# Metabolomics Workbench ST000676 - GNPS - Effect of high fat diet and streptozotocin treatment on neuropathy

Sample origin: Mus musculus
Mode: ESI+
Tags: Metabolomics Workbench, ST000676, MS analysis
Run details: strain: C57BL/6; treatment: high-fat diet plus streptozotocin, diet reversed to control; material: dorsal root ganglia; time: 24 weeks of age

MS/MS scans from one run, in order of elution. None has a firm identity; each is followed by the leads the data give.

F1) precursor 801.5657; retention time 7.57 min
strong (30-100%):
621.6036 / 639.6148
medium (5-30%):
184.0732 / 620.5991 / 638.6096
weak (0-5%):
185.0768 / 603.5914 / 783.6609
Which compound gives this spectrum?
Best ion formula, uncertain: C44H82O10P+. Another ion of the same compound would help confirm this.

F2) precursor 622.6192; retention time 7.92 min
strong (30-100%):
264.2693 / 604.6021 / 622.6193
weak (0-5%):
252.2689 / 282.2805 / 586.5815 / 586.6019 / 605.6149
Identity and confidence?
No formula scored well. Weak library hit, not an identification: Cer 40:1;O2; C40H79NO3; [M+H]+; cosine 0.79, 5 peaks.

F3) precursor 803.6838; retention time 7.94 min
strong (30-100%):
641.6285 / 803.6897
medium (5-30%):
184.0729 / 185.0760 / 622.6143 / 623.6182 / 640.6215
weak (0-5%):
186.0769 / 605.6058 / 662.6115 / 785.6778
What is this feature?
Losses from the precursor: C6H10O5 to 641.6285, C6H12O6 to 623.6182. No formula scored well. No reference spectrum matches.

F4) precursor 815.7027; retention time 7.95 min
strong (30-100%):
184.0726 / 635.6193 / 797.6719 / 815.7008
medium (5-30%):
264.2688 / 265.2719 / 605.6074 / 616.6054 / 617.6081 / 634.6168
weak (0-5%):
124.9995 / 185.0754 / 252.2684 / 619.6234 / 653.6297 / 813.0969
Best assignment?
The ion is C47H96N2O6P+. Estimated probability 0.99.
Peaks: 815.7008 C47H96N2O6P+ precursor; 264.2688 C18H34N+; 184.0726 C5H15NO4P+

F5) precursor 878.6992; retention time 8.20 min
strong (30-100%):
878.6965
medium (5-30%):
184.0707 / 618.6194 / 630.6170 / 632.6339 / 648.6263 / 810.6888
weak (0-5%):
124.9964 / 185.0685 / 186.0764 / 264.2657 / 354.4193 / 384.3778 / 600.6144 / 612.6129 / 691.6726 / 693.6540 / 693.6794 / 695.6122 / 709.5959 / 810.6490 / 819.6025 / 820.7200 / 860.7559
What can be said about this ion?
Likely the lipid PC O-44:5 (C52H96NO7P, [M+H]+). Another ion of the same compound would help confirm this. Estimated probability 0.85.
Peaks: 878.6965 C52H97NO7P+ precursor; 810.6490 C51H89NO4P+ (loss of CH8O3); 693.6540 C48H85O2+ (loss of C4H12NO5P); 691.6726 C49H87O+ (loss of C3H10NO6P); 648.6263 C42H82NO3+; 632.6339 C42H82NO2+; 630.6170 C42H80NO2+; 618.6194 C41H80NO2+

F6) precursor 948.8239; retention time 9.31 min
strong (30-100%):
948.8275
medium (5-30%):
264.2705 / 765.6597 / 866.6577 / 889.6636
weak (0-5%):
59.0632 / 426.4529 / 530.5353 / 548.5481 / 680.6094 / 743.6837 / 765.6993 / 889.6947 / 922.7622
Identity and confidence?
Best ion formula, uncertain: C58H110NO8+. Another ion of the same compound would help confirm this.

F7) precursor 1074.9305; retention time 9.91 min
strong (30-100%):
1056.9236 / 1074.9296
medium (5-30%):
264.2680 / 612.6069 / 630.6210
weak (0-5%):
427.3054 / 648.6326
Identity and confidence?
C66H124NO9+; most likely C66H123NO9 as [M+H]+. No structure assigned.

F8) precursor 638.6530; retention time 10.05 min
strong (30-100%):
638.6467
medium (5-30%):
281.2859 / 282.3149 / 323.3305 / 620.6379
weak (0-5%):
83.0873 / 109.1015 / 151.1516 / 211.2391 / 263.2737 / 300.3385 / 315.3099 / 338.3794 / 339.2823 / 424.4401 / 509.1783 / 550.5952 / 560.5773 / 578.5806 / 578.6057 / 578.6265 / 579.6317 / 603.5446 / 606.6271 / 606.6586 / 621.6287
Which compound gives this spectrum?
Losses from the precursor: H2O to 620.6379. Low-mass fragments fit 109.1015 C8H13+. No formula scored well. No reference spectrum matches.

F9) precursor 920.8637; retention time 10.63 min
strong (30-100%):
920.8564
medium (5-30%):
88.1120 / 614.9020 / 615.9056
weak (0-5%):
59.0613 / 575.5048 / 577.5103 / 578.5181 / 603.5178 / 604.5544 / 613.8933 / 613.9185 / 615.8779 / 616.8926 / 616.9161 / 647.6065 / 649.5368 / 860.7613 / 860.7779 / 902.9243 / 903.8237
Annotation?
The ion is C58H114NO6+. This scan alone may not settle the call.

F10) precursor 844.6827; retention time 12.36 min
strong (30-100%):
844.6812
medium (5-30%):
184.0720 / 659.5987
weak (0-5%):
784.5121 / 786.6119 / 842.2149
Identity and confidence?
Likely the lipid PC 40:1 (C48H94NO8P, [M+H]+). Another ion of the same compound would help confirm this. Estimated probability 0.71.
Peaks: 844.6812 C48H95NO8P+ precursor; 184.0720 C5H15NO4P+
